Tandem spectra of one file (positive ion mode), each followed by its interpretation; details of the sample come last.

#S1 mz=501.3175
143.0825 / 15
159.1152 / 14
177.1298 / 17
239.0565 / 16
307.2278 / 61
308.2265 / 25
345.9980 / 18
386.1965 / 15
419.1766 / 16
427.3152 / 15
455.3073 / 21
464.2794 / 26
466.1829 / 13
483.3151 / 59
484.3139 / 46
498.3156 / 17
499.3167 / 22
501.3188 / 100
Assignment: No confident match or formula. Eluted at 5.6 min.

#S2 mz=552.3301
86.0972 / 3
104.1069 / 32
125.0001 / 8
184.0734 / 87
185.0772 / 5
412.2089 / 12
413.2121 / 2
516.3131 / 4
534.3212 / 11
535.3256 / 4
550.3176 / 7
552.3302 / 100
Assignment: A weak lead: LPC 18:2;O2, C26H50NO9P, [M+H]+. Eluted at 5.6 min.
Peak formulas, by exact mass: 104.1069 C5H14NO+; 125.0001 C2H6O4P+; 412.2089 C17H35NO8P+ loss of C9H16O; 534.3212 C26H49NO8P+ loss of H2O; 552.3302 C26H51NO9P+ (precursor)

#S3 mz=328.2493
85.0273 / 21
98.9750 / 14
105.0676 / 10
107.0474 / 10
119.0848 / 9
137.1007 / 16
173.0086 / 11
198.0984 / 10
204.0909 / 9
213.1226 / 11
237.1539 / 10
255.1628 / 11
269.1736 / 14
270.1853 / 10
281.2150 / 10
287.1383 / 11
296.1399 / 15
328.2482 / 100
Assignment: Composition C18H34NO4+; not identified further. A better scan would help confirm this. Eluted at 5.5 min.

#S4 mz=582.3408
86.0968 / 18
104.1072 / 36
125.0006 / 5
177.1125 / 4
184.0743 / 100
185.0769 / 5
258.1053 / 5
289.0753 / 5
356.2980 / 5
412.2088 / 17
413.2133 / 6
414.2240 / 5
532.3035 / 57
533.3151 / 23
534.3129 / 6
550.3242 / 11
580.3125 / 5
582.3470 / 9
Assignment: By mass alone: 104.1072 C5H14NO+, 86.0968 C5H12N+. Often a marker: 104.1072 (choline); isomers are possible. Eluted at 5.5 min.

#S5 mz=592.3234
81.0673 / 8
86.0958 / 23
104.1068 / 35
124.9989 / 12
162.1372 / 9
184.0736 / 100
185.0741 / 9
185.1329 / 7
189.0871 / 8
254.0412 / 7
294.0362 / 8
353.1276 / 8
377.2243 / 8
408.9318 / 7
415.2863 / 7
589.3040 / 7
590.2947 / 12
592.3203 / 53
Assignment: By mass alone: 104.1068 C5H14NO+, 86.0958 C5H12N+. Often a marker: 104.1068 (choline); isomers are possible. Eluted at 5.6 min.

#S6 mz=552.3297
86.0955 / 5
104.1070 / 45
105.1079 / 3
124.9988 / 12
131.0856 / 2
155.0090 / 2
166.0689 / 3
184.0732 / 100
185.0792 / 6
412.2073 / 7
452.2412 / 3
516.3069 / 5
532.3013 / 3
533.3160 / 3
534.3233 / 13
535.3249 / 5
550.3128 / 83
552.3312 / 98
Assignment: A weak lead: LPC 18:2;O2, C26H50NO9P, [M+H]+. Eluted at 5.6 min.
Peak formulas, by exact mass: 86.0955 C5H12N+; 104.1070 C5H14NO+; 124.9988 C2H6O4P+; 516.3069 C26H47NO7P+ loss of 2 H2O; 552.3312 C26H51NO9P+ (precursor)

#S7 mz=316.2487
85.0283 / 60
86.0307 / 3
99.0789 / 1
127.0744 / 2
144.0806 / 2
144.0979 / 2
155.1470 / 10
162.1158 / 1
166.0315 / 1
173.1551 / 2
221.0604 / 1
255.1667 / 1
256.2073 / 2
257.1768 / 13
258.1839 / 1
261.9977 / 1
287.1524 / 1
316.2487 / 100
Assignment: Composition C17H34NO4+; not identified further. A better scan would help confirm this. Eluted at 5.5 min.
Peak formulas, by exact mass: 85.0283 C4H5O2+; 316.2487 C17H34NO4+ (precursor)

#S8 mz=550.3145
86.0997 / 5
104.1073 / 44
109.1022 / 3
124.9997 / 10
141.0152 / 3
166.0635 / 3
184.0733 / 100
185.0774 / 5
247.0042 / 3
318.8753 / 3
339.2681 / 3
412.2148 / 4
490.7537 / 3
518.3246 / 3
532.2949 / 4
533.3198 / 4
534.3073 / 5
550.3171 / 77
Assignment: Ion C26H49NO9P+, likely [M+H]+ of C26H48NO9P; structure open. Class: Glycerophospholipids. Eluted at 5.6 min.
Peak formulas, by exact mass: 104.1073 C5H14NO+; 124.9997 C2H6O4P+; 550.3171 C26H49NO9P+ (precursor)

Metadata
Sample origin: Homo sapiens
MS platform: maXis 4G
Preparation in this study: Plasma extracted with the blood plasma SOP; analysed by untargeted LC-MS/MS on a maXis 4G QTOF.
Material: blood plasma
Clinical group: healthy
Study: Nobel twin study blood plasma
Tags: blood, serum, twins, NAFLD, Cirrhosis
